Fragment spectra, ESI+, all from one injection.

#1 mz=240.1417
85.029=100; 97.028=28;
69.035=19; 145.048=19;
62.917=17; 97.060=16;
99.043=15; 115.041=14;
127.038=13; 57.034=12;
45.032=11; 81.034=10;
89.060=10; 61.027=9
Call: C9H22NO6+; most likely C9H18O6 as [M+NH4]+. No structure assigned. This scan alone may not settle the call. Estimated probability 0.89. tR 2.4 min.
Chance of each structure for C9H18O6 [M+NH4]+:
  2-(hydroxymethyl)-6-propan-2-yloxyoxane-3,4,5-triol, CC(C)OC1OC(CO)C(O)C(O)C1O: 0.31
  2-(hydroxymethyl)-6-propoxyoxane-3,4,5-triol, CCCOC1OC(CO)C(O)C(O)C1O: 0.17
  not listed: 0.52
Assigned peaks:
  m/z 57.034 C3H5O+ (C6H17NO5 lost)
  m/z 81.034 C5H5O+ (C4H17NO5 lost)
  m/z 85.029 C4H5O2+ (C5H17NO4 lost)
  m/z 89.060 C4H9O2+ (C5H13NO4 lost)
  m/z 97.028 C5H5O2+ (C4H17NO4 lost)
  m/z 145.048 C6H9O4+ (C3H13NO2 lost)

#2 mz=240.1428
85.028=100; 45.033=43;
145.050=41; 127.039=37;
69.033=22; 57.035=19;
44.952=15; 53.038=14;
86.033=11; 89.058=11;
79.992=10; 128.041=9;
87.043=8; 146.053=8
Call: C9H22NO6+; most likely C9H18O6 as [M+NH4]+. No structure assigned. Class: Organooxygen compounds. This scan alone may not settle the call. Estimated probability 0.92. tR 2.4 min.
Chance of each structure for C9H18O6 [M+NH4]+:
  2-(hydroxymethyl)-6-propan-2-yloxyoxane-3,4,5-triol, CC(C)OC1OC(CO)C(O)C(O)C1O: 0.35
  2-(hydroxymethyl)-6-propoxyoxane-3,4,5-triol, CCCOC1OC(CO)C(O)C(O)C1O: 0.19
  not listed: 0.46
Assigned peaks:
  m/z 45.033 C2H5O+ (C7H17NO5 lost)
  m/z 53.038 C4H5+ (C5H17NO6 lost)
  m/z 69.033 C4H5O+ (C5H17NO5 lost)
  m/z 85.028 C4H5O2+ (C5H17NO4 lost)
  m/z 127.039 C6H7O3+ (C3H15NO3 lost)
  m/z 145.050 C6H9O4+ (C3H13NO2 lost)

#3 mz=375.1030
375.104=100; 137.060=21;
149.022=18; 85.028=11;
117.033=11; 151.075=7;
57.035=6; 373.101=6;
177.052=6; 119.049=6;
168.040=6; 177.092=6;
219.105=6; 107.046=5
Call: Tentative composition C17H20NaO8+. Estimated probability 0.86. tR 2.5 min.
Assigned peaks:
  m/z 85.028 C4H5O2+
  m/z 107.046 C5H8NaO+
  m/z 117.033 C8H5O+
  m/z 119.049 C8H7O+
  m/z 137.060 C8H9O2+
  m/z 149.022 C8H5O3+
  m/z 151.075 C9H11O2+
  m/z 177.052 C8H10NaO3+ (C9H10O5 lost)

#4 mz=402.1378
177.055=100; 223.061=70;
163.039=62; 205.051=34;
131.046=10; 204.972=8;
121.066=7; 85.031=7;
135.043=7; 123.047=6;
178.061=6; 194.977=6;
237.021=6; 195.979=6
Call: Tentative composition C17H24NO10+. This ion alone may not settle the call. Estimated probability 0.66. tR 2.5 min.
Assigned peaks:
  m/z 135.043 C8H7O2+
  m/z 163.039 C9H7O3+
  m/z 177.055 C10H9O3+
  m/z 194.977 C4H3O9+
  m/z 223.061 C11H11O5+ (C6H13NO5 lost)

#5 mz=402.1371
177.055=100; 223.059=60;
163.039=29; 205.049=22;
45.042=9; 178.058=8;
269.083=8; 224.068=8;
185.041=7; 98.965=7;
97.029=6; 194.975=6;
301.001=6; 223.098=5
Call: C17H24NO10+; most likely C17H20O10 as [M+NH4]+. No structure assigned. Estimated probability 0.79. tR 2.5 min.
Assigned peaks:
  m/z 97.029 C5H5O2+
  m/z 163.039 C9H7O3+
  m/z 177.055 C10H9O3+
  m/z 205.049 C11H9O4+ (C6H15NO6 lost)
  m/z 223.059 C11H11O5+ (C6H13NO5 lost)

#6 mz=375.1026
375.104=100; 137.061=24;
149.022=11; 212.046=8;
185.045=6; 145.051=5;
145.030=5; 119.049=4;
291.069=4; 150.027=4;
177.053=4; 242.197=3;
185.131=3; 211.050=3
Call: Tentative composition C17H20NaO8+. This scan alone may not settle the call. tR 2.5 min.

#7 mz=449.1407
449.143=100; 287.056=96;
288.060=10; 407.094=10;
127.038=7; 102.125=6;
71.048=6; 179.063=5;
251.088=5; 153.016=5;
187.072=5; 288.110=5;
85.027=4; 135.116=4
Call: Tentative composition C20H26NaO10+. This scan alone may not settle the call. tR 2.5 min.

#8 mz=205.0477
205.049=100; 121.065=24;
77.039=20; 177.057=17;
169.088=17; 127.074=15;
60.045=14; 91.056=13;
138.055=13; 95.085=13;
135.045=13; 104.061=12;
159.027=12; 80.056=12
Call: Composition C11H9O4+; not identified further. This scan alone may not settle the call. tR 2.5 min.

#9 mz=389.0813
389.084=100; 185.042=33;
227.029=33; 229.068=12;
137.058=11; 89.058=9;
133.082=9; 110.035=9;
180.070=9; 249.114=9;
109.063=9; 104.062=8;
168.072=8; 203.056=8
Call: Composition C17H18NaO9+; not identified further. This scan alone may not settle the call. tR 2.5 min.

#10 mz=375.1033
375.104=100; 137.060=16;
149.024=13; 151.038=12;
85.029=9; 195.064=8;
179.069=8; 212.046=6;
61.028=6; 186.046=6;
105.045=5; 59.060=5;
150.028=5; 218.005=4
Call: Tentative composition C17H20NaO8+. This scan alone may not settle the call. Estimated probability 0.84. tR 2.5 min.
Assigned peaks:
  m/z 61.028 C2H5O2+
  m/z 85.029 C4H5O2+
  m/z 137.060 C8H9O2+
  m/z 149.024 C8H5O3+
  m/z 151.038 C8H7O3+
  m/z 195.064 C10H11O4+ (C7H9NaO4 lost)
  m/z 218.005 C7H6O8+•
  m/z 375.104 C17H20NaO8+ precursor

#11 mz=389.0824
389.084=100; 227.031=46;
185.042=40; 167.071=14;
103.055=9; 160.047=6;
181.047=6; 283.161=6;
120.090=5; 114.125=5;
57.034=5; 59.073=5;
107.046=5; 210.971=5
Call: C17H18NaO9+; most likely C17H18O9 as [M+Na]+. No structure assigned. Estimated probability 0.82. tR 2.5 min.
Chance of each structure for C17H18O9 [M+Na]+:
  Isopsoralenoside, O=C(O)C=Cc1ccc2occc2c1OC1OC(CO)C(O)C(O)C1O: 0.05
  Psoralenoside, O=C(O)C=Cc1cc2ccoc2cc1OC1OC(CO)C(O)C(O)C1O: 0.05
  not listed: 0.90
Assigned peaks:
  m/z 57.034 C3H5O+
  m/z 103.055 C8H7+
  m/z 107.046 C5H8NaO+
  m/z 181.047 C7H10NaO4+
  m/z 185.042 C6H10NaO5+
  m/z 227.031 C11H8NaO4+ (C6H10O5 lost)
  m/z 389.084 C17H18NaO9+ precursor

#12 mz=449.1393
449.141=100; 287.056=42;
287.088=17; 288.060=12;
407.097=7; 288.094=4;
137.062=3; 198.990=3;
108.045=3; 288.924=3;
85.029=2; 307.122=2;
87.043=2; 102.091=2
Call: Tentative composition C20H26NaO10+. The call may need more than this one scan. tR 2.5 min.

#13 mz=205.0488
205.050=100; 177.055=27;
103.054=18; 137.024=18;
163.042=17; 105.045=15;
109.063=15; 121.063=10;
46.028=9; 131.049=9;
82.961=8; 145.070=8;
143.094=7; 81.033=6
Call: Tentative composition C11H9O4+. tR 2.6 min.

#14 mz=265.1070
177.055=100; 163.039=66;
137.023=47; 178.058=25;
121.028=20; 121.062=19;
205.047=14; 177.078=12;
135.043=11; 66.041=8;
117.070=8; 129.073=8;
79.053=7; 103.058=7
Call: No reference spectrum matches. No formula scored well. Low-mass fragments fit 117.070 C9H9+. tR 2.6 min.

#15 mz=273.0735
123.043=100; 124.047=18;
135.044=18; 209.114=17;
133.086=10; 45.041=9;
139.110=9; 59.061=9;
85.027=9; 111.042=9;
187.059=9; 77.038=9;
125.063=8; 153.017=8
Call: Tentative composition C15H13O5+. Estimated probability 0.82. tR 2.6 min.
Assigned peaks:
  m/z 77.038 C6H5+ (C9H8O5 lost)
  m/z 123.043 C7H7O2+ (C8H6O3 lost)
  m/z 135.044 C8H7O2+ (C7H6O3 lost)
  m/z 153.017 C7H5O4+ (C8H8O lost)

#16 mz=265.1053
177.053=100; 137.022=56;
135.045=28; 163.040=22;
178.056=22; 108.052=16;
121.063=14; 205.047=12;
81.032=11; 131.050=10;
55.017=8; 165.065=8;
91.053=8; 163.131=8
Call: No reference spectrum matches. No formula scored well. Low-mass fragments fit 55.017 C3H3O+. tR 2.6 min.

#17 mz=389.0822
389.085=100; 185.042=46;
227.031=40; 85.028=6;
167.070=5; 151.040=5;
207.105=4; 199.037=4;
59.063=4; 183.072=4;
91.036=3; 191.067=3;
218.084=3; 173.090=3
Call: C17H18NaO9+; most likely C17H18O9 as [M+Na]+. No structure assigned. Estimated probability 0.87. tR 2.6 min.
Chance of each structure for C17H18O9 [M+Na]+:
  Psoralenoside, O=C(O)C=Cc1cc2ccoc2cc1OC1OC(CO)C(O)C(O)C1O: 0.08
  O=C(O)c1cc(OC2OC(CO)C(O)C(O)C2O)c2ccccc2c1O: 0.04
  Isopsoralenoside, O=C(O)C=Cc1ccc2occc2c1OC1OC(CO)C(O)C(O)C1O: 0.04
  not listed: 0.84
Assigned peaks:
  m/z 85.028 C4H5O2+
  m/z 167.070 C9H11O3+
  m/z 185.042 C6H10NaO5+
  m/z 191.067 C9H12NaO3+ (C8H6O6 lost)
  m/z 227.031 C11H8NaO4+ (C6H10O5 lost)
  m/z 389.085 C17H18NaO9+ precursor

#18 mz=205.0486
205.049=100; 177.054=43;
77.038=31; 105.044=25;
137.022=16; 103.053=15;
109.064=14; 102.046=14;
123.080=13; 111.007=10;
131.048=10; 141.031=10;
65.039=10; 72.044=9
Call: Composition C11H9O4+; not identified further. tR 2.6 min.

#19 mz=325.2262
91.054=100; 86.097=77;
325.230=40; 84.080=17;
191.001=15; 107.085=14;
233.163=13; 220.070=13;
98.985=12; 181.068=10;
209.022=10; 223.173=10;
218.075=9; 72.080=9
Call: Composition C21H29N2O+; not identified further. This scan alone may not settle the call. Estimated probability 0.98. tR 2.6 min.
Assigned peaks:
  m/z 72.080 C4H10N+
  m/z 86.097 C5H12N+
  m/z 91.054 C7H7+
  m/z 107.085 C8H11+
  m/z 325.230 C21H29N2O+ precursor

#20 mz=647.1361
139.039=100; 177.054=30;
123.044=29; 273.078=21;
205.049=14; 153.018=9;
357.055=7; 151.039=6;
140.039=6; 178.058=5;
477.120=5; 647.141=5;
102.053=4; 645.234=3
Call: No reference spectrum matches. No formula scored well. Low-mass fragments fit 139.039 C7H7O3+, 123.044 C7H7O2+. tR 2.6 min.

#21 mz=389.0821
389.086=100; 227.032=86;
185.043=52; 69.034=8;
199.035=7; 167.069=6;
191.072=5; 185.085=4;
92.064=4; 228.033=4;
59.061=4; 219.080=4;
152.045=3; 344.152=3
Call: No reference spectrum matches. No formula scored well. Precursor loses C6H10O5 to 227.032. Low-mass fragments fit 69.034 C4H5O+. tR 2.6 min.

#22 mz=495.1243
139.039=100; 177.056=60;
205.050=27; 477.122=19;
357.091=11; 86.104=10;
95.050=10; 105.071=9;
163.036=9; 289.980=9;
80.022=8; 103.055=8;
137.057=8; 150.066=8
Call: Tentative composition C26H23O10+. This scan alone may not settle the call. tR 2.6 min.

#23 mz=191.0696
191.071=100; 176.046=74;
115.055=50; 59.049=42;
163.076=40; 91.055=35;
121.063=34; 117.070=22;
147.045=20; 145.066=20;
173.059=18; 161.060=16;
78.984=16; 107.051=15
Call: C11H11O3+; most likely C11H10O3 as [M+H]+. No structure assigned. This scan alone may not settle the call. Estimated probability 0.91. tR 2.6 min.
Assigned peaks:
  m/z 59.049 C3H7O+ (C8H4O2 lost)
  m/z 91.055 C7H7+ (C4H4O3 lost)
  m/z 117.070 C9H9+ (C2H2O3 lost)
  m/z 161.060 C10H9O2+ (CH2O lost)
  m/z 163.076 C10H11O2+ (CO lost)
  m/z 173.059 C11H9O2+ (H2O lost)
  m/z 176.046 C10H8O3+•
  m/z 191.071 C11H11O3+ precursor

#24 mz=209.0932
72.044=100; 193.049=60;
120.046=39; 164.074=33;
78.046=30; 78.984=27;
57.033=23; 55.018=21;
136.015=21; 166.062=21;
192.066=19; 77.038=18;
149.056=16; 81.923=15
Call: C7H17N2O3S+; most likely C7H16N2O3S as [M+H]+. No structure assigned. This scan alone may not settle the call. Estimated probability 0.87. tR 2.6 min.
Assigned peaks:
  m/z 55.018 C3H3O+ (C4H14N2O2S lost)
  m/z 57.033 C3H5O+ (C4H12N2O2S lost)
  m/z 72.044 C3H6NO+ (C4H11NO2S lost)
  m/z 77.038 C6H5+ (CH12N2O3S lost)
  m/z 78.046 C6H6+•
  m/z 78.984 CH3O2S+ (C6H14N2O lost)
  m/z 164.074 C6H14NO2S+ (CH3NO lost)

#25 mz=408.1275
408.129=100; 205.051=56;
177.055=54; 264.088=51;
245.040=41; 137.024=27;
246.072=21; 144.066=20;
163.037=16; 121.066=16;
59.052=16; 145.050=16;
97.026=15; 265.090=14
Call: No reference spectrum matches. No formula scored well. Precursor loses C8H13NO5 to 205.051. Low-mass fragments fit 144.066 C6H10NO3+. tR 2.6 min.

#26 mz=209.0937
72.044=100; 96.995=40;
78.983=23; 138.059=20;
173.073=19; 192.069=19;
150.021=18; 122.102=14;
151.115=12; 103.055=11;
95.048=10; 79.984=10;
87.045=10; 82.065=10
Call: Tentative composition C7H17N2O3S+. This scan alone may not settle the call. Estimated probability 0.72. tR 2.7 min.
Assigned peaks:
  m/z 72.044 C3H6NO+ (C4H11NO2S lost)
  m/z 82.065 C5H8N+ (C2H9NO3S lost)
  m/z 96.995 CH5O3S+ (C6H12N2 lost)
  m/z 138.059 C4H12NO2S+ (C3H5NO lost)
  m/z 150.021 C4H8NO3S+ (C3H9N lost)
  m/z 192.069 C7H14NO3S+ (NH3 lost)

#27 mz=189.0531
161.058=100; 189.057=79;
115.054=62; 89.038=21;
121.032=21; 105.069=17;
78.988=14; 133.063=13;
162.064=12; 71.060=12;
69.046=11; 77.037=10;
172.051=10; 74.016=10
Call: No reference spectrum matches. No formula scored well. Precursor loses CO to 161.058, C2H2O3 to 115.054. Low-mass fragments fit 115.054 C9H7+, 89.038 C7H5+, 71.060 C3H7N2+. tR 2.7 min.

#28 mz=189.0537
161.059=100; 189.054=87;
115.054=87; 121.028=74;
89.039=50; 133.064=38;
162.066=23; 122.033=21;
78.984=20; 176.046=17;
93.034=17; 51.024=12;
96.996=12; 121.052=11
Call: [M+H]+ of C11H8O3; probably Plumbagin, CC1=CC(=O)c2c(O)cccc2C1=O or a near isomer. Estimated probability 0.73. tR 2.7 min.
Chance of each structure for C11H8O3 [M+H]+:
  Plumbagin, CC1=CC(=O)c2c(O)cccc2C1=O: 0.28
  Isoplumbagin, CC1=CC(=O)c2cccc(O)c2C1=O: 0.07
  not listed: 0.65
Assigned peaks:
  m/z 51.024 C4H3+ (C7H6O3 lost)
  m/z 89.039 C7H5+ (C4H4O3 lost)
  m/z 93.034 C6H5O+ (C5H4O2 lost)
  m/z 115.054 C9H7+ (C2H2O3 lost)
  m/z 121.028 C7H5O2+ (C4H4O lost)
  m/z 133.064 C9H9O+ (C2O2 lost)
  m/z 161.059 C10H9O2+ (CO lost)
  m/z 176.046 C10H8O3+•
  m/z 189.054 C11H9O3+ precursor

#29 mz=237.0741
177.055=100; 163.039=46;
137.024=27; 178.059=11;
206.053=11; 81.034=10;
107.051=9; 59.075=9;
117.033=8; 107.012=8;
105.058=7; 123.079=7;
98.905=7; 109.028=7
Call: C12H13O5+; most likely C12H12O5 as [M+H]+. No structure assigned. This scan alone may not settle the call. Estimated probability 0.75. tR 2.8 min.
Assigned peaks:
  m/z 81.034 C5H5O+ (C7H8O4 lost)
  m/z 109.028 C6H5O2+ (C6H8O3 lost)
  m/z 117.033 C8H5O+ (C4H8O4 lost)
  m/z 137.024 C7H5O3+ (C5H8O2 lost)
  m/z 163.039 C9H7O3+ (C3H6O2 lost)
  m/z 177.055 C10H9O3+ (C2H4O2 lost)

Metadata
Source: Nepenthes x ventrata
MS platform: Bruker Daltonics maXis series
Preparation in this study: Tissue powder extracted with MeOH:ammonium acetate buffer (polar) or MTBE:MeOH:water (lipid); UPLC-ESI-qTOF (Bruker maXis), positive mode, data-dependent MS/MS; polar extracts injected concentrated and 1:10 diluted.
Material: pitcher tissue
Method: diluted 1:10 injection, positive mode
Time: 0 h
Treatment: untreated (no prey)
Extract: non-polar (MTBE)
Project: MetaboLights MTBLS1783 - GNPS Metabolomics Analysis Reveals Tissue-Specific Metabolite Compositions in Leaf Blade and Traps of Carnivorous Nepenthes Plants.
Tags: GNPS Metabolomics MetaboLights
